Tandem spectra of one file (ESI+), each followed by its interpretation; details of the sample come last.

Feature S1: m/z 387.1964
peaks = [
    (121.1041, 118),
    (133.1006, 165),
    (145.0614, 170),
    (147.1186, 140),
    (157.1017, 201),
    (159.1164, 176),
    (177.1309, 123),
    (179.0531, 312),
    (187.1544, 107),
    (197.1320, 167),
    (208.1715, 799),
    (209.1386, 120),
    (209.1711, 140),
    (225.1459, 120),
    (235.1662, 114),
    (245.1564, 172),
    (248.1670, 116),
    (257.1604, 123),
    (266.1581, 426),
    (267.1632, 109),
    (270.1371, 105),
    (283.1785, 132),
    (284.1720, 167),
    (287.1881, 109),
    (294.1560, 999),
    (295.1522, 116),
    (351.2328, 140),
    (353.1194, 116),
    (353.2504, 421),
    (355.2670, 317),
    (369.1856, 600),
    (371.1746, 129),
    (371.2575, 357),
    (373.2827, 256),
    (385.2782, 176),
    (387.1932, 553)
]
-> Losses from the precursor: H2O to 369.1856, C6H10O5 to 225.1459. Tentative formulas, best first: C18H31N2O5S+, score 0.43. It comes off at 5.0 min.

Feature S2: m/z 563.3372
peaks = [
    (111.0807, 10, "C7H11O+"),
    (126.0220, 24, "C2H8NO3S+"),
    (131.0854, 10, "C10H11+"),
    (135.1181, 25, "C10H15+"),
    (144.1031, 36, "C7H14NO2+"),
    (145.1033, 14, "C11H13+"),
    (156.9954, 10, "C6H5O3S+"),
    (162.1152, 28),
    (214.1370, 14),
    (223.1144, 11),
    (253.1649, 13),
    (277.2188, 86),
    (278.2257, 17),
    (284.1093, 13),
    (353.2502, 14),
    (361.2308, 13),
    (373.2717, 11, "C19H37N2O5+"),
    (379.2496, 16),
    (385.2307, 10),
    (388.2523, 10, "C20H38NO4S+"),
    (402.2370, 12),
    (420.1541, 13),
    (437.3387, 35),
    (438.3234, 216),
    (439.3293, 39),
    (440.3365, 17, "C25H46NO5+"),
    (458.1579, 12),
    (466.2216, 10),
    (504.2602, 10, "C24H42NO8S+"),
    (517.2670, 10),
    (542.3369, 12),
    (560.3229, 18),
    (561.2993, 15),
    (561.3430, 19),
    (561.3813, 12),
    (563.3376, 999, "precursor")
]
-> Ion formula probably C27H51N2O8S+. A better scan would help confirm this. It comes off at 5.3 min.
Possible structures for C27H50N2O8S [M+H]+ (probability): C[N+](C)(C)CC(CC(=O)[O-])OC(=O)CCCCCCCC=CCCCCCCCC(=O)NCCS(=O)(=O)O (in silico): 0.11; not listed: 0.89

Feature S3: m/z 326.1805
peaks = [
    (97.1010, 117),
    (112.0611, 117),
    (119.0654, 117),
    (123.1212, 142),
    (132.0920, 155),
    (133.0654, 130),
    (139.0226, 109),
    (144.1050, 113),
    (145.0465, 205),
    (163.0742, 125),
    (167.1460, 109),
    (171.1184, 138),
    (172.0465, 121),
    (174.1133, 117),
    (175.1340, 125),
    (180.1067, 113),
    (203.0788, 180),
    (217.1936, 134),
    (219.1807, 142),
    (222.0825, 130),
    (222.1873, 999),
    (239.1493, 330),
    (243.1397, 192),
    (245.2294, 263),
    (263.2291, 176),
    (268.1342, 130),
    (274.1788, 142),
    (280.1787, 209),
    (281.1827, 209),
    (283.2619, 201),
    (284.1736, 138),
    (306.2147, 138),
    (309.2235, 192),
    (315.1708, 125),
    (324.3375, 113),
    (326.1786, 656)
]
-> Ion formula probably C17H28NO3S+. Another ion of the same compound would help confirm this. It comes off at 5.5 min.

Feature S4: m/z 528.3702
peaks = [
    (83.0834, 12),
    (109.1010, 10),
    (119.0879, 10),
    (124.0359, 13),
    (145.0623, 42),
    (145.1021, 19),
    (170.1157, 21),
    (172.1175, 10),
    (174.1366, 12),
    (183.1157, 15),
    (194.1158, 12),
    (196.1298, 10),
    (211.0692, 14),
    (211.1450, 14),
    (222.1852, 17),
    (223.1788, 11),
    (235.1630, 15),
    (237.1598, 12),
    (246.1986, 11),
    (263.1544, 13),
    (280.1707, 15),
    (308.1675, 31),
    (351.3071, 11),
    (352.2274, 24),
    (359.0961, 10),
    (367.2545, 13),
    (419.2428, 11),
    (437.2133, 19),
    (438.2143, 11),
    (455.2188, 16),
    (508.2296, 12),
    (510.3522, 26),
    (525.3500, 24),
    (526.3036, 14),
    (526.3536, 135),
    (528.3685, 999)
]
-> Ion formula probably C32H50NO5+. Another ion of the same compound would help confirm this. It comes off at 5.6 min.

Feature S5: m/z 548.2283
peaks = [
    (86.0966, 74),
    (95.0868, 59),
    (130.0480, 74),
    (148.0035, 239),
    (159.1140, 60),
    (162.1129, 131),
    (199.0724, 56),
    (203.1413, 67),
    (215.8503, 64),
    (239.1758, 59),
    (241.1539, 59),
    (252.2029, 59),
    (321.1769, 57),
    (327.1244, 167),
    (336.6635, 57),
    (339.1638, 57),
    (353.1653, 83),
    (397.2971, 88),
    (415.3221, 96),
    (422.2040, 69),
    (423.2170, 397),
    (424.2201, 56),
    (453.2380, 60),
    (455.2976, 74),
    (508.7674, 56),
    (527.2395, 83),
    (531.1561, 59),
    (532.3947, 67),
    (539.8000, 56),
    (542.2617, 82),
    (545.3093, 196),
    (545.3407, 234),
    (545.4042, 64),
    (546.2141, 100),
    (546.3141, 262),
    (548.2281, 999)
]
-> Fragments with one fitting formula: 95.0868 C7H11+, 86.0966 C5H12N+. Possible markers: 86.0966 (leucine or isoleucine immonium). It comes off at 6.1 min.

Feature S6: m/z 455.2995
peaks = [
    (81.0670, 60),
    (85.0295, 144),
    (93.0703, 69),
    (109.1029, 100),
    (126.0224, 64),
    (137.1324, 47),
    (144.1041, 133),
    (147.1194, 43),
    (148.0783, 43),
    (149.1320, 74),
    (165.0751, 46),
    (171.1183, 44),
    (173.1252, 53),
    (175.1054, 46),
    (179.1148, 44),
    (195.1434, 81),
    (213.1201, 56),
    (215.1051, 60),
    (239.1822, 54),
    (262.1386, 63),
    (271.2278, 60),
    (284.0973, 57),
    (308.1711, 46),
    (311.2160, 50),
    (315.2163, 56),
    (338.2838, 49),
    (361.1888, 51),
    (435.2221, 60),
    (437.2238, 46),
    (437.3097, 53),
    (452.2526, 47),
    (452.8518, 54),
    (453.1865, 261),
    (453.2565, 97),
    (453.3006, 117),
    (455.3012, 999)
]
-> Fragments with one fitting formula: 171.1183 C13H15+, 144.1041 C7H14NO2+, 109.1029 C8H13+, 85.0295 C4H5O2+. It comes off at 6.2 min.

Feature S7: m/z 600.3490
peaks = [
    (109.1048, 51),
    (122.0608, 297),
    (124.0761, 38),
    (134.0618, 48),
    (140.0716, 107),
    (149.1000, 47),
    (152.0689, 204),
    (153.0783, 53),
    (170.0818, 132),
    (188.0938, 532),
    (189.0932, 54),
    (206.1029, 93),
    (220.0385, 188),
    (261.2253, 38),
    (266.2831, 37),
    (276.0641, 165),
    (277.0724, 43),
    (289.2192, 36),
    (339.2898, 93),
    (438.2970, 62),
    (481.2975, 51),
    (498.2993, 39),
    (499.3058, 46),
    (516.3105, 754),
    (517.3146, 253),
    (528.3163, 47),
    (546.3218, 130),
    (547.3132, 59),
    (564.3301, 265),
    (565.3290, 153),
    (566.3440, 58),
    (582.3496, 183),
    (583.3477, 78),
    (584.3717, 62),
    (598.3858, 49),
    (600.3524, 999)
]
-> Losses from the precursor: 2 H2O to 564.3301, 3 H2O to 546.3218. It comes off at 7.5 min.

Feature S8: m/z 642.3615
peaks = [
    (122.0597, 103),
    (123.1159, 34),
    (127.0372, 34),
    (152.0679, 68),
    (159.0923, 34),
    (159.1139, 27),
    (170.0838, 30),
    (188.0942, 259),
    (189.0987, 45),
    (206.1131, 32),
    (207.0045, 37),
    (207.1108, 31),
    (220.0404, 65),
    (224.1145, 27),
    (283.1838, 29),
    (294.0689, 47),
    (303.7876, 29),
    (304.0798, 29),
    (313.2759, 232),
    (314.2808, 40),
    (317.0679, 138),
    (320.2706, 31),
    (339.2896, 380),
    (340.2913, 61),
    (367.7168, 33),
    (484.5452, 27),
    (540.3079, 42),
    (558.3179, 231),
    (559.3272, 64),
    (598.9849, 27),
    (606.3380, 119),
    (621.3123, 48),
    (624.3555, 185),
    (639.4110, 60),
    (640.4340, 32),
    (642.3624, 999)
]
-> Losses from the precursor: H2O to 624.3555, 2 H2O to 606.3380. It comes off at 7.5 min.

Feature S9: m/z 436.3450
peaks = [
    (109.1053, 93),
    (121.1048, 98),
    (123.1181, 105, "C9H15+"),
    (132.1056, 77),
    (140.1563, 77),
    (145.1013, 191, "C11H13+"),
    (151.1093, 77),
    (161.1293, 84),
    (171.1153, 116),
    (187.0253, 77),
    (187.1466, 112),
    (189.1672, 102),
    (197.0820, 387, "C10H13O4+"),
    (198.0868, 123),
    (201.1352, 109),
    (211.2065, 84, "C14H27O+"),
    (239.1050, 116),
    (239.1813, 86, "C18H23+"),
    (245.2334, 84),
    (248.1157, 100),
    (309.2578, 235, "C23H33+"),
    (311.2639, 184),
    (319.2406, 116, "C24H31+"),
    (337.2578, 221),
    (355.2693, 419),
    (356.2656, 123),
    (373.2750, 384, "C24H37O3+"),
    (374.2867, 186),
    (383.2272, 156),
    (399.2883, 119),
    (401.2281, 119),
    (401.3070, 98, "C26H41O3+"),
    (419.2396, 284),
    (419.3158, 999, "C26H43O4+"),
    (420.3246, 291),
    (434.4078, 79)
]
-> Ion formula probably C26H46NO4+. It comes off at 8.2 min.
Possible structures for C26H42O4 [M+NH4]+ (probability): COC(=O)CCC(C)C1CCC2C3CCC4CC(O)CCC4(C)C3=CC(OC)C12C: 0.19; not listed: 0.81

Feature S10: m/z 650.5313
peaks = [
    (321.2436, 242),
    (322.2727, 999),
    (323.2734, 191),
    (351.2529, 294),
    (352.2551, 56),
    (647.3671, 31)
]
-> Tentative formulas, best first: C34H72N3O8+, score 0.09. It comes off at 8.9 min.

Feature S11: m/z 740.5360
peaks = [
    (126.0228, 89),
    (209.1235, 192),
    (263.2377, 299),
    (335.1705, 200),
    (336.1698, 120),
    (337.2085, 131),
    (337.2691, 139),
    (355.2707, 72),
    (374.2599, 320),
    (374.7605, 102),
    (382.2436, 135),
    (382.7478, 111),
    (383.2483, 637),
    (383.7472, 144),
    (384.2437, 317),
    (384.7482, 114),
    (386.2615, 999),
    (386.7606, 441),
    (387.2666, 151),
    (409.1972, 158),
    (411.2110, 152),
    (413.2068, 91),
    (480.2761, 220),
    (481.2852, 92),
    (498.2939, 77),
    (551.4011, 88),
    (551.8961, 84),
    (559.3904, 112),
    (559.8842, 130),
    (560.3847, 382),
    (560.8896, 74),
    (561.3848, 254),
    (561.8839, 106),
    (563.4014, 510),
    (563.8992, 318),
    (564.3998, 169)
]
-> Tentative formulas, best first: C38H80NO8P2+, score 0.09. It comes off at 9.2 min.

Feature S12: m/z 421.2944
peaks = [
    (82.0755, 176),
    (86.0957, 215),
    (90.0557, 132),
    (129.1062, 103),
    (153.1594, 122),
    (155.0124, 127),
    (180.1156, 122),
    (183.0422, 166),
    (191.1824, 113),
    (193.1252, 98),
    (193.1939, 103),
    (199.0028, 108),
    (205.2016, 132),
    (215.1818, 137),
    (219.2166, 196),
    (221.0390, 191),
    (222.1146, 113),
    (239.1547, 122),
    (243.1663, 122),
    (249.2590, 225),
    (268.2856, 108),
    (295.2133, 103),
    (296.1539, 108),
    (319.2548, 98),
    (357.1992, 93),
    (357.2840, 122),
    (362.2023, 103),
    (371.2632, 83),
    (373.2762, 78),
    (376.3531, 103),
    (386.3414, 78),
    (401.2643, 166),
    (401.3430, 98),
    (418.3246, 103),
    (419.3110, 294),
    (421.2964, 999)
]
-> Fragments with one fitting formula: 90.0557 C3H8NO2+, 86.0957 C5H12N+. Possible markers: 86.0957 (leucine or isoleucine immonium). It comes off at 10.8 min.

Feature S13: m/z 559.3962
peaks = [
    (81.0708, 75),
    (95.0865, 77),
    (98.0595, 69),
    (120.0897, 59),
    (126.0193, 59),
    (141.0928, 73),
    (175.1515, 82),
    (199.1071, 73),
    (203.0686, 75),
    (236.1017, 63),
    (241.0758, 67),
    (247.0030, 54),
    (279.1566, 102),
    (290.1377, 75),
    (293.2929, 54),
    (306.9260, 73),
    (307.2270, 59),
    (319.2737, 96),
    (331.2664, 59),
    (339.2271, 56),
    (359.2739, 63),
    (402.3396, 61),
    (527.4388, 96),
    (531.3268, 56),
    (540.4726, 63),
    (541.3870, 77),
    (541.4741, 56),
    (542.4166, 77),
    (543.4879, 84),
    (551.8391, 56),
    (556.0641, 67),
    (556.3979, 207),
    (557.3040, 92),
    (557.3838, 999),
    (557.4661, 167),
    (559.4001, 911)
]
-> Fragments with one fitting formula: 141.0928 C8H13O2+, 126.0193 C5H4NO3+, 95.0865 C7H11+, 81.0708 C6H9+. Tentative formulas, best first: C29H55N2O8+, score 0.15. It comes off at 11.3 min.

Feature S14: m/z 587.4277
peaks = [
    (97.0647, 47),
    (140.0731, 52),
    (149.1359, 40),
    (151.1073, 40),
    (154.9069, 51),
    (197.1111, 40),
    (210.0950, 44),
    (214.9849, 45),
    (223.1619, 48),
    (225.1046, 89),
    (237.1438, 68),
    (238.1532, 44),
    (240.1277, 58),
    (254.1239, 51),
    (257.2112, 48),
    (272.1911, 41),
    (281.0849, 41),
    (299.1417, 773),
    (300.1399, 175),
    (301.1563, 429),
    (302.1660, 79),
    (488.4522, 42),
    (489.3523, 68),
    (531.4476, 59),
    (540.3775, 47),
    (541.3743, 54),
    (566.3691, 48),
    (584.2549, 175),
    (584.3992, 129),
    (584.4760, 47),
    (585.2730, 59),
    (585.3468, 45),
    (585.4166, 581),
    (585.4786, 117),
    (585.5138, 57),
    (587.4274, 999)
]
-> Ion formula probably C36H59O6+. A better scan would help confirm this. It comes off at 11.4 min.

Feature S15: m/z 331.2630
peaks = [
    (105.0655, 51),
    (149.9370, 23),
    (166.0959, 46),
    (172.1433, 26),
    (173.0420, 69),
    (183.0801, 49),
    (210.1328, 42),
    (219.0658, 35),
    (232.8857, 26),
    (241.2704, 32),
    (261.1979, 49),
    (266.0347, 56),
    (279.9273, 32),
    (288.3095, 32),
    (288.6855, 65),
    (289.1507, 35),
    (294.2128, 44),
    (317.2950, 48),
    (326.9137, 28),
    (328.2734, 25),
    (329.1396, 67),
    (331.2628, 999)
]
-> Ion formula C20H36NaO2+; adduct and structure open. Another ion of the same compound would help confirm this. It comes off at 11.7 min.

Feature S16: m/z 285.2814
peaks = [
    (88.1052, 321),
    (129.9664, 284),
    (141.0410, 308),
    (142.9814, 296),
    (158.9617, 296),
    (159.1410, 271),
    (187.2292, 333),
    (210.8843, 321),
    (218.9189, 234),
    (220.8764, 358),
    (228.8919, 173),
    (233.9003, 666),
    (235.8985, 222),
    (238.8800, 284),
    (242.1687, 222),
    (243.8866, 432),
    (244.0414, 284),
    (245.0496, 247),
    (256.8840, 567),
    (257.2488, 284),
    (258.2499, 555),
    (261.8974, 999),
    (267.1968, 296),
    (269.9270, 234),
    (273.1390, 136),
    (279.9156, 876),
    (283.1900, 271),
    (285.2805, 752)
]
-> Ion formula C18H37O2+; adduct and structure open. A better scan would help confirm this. Some main peaks are unassigned, so the spectrum may be mixed. It comes off at 12.2 min.

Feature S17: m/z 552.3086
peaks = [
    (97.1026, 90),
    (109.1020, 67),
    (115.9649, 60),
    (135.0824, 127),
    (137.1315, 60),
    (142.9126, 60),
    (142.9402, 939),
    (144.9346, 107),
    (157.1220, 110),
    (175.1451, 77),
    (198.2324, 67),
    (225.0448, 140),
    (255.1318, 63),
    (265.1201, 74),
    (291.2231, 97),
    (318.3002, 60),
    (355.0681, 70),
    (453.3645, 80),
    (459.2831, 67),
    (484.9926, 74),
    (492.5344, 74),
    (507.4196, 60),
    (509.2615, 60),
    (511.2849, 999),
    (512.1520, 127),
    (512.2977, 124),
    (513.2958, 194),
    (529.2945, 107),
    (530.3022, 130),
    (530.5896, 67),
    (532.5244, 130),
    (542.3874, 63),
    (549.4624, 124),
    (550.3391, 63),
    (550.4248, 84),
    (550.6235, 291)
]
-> Fragments with one fitting formula: 109.1020 C8H13+, 97.1026 C7H13+. It comes off at 13.2 min.

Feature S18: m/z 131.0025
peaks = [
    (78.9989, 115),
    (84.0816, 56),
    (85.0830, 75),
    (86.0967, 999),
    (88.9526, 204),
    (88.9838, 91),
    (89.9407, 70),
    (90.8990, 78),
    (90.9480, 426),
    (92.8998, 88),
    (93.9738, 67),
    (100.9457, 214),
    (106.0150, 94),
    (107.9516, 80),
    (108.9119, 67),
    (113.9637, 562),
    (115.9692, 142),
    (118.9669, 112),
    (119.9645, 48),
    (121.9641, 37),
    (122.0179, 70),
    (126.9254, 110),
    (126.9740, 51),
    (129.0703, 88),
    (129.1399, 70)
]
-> No annotation. It comes off at 15.0 min.

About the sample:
Species: Mus musculus
Acquired on: maXis
Extract: ethanol-water (9:1)
Treatment: high-fat diet
Antibiotics: none
Strain: C57Bl/6
Method: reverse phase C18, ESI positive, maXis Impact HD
Health: NASH, obese, no b or t cells
Material: feces
Time: 6 months
Title: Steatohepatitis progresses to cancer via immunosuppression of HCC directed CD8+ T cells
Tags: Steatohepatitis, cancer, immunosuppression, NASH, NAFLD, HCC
